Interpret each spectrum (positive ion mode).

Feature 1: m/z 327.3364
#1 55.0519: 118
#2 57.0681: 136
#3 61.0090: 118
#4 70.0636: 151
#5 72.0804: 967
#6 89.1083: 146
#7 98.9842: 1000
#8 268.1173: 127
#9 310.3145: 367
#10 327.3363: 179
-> Ion formula C20H43N2O+; adduct and structure open. This scan alone may not settle the call. Eluted at 15.5 min.

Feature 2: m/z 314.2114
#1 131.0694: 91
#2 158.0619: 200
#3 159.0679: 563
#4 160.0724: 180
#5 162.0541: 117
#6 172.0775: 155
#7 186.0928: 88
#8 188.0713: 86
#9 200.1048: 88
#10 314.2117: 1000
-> Main product ions: 188.0713 C11H10NO2+, 162.0541 C9H8NO2+. Likely formula C20H27NO2 ([M+H]+, ion C20H28NO2+). Class: Quinolines and derivatives. Eluted at 15.5 min.

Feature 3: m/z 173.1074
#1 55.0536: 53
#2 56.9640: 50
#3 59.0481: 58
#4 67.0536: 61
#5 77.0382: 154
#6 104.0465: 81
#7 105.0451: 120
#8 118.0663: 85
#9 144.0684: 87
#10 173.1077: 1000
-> Fragment formulas: 105.0451 C6H5N2+, 77.0382 C6H5+, 67.0536 C5H7+. Ion formula C11H13N2+; adduct and structure open. Eluted at 15.6 min.

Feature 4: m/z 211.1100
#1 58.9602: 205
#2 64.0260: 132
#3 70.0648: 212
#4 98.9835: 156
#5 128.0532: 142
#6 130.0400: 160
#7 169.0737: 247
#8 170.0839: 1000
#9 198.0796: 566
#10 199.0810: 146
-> Unassigned. Eluted at 15.6 min.

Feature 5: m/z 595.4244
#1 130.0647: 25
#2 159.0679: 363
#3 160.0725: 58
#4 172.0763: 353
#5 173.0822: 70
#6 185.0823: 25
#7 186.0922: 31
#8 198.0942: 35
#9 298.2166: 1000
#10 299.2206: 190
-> Main product ions: 298.2166 C20H28NO+, 172.0763 C11H10NO+. Tentative composition C40H55N2O2+. Eluted at 15.6 min.

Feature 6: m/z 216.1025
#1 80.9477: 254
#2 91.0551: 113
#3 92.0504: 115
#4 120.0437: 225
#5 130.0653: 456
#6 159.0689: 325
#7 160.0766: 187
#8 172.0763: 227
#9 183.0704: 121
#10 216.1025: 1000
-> Assigned ions: 172.0763 C11H10NO+, 130.0653 C9H8N+. Likely formula C13H13NO2 ([M+H]+, ion C13H14NO2+). Eluted at 15.6 min.

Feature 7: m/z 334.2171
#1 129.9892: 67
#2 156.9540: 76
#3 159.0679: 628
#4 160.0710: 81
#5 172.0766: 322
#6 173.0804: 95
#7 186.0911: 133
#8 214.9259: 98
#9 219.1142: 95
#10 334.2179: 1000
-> Tentative composition C23H28NO+. Class: Quinolines and derivatives. Eluted at 15.8 min.

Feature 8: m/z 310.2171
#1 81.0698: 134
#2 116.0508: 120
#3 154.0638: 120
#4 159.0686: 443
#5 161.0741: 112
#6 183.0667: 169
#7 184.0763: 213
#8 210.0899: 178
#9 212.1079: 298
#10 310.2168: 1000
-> Formula candidates: C21H28NO+, score 0.66. If right, neutral C21H27NO, [M+H]+. Under C21H28NO+: main product ions: 212.1079 C14H14NO+, 184.0763 C12H10NO+, 81.0698 C6H9+. Eluted at 15.8 min.

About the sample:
Sample origin: Pseudomonas aeruginosa
Acquired on: timsTOF Pro
Study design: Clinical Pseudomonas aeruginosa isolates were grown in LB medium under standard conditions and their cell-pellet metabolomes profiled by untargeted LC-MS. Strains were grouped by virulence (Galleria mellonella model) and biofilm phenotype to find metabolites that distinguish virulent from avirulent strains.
Time: grown to OD600 about 2
Medium: LB medium
Material: bacterial cell pellet
Strain: isolate CH2690
Extract: methanol
Method: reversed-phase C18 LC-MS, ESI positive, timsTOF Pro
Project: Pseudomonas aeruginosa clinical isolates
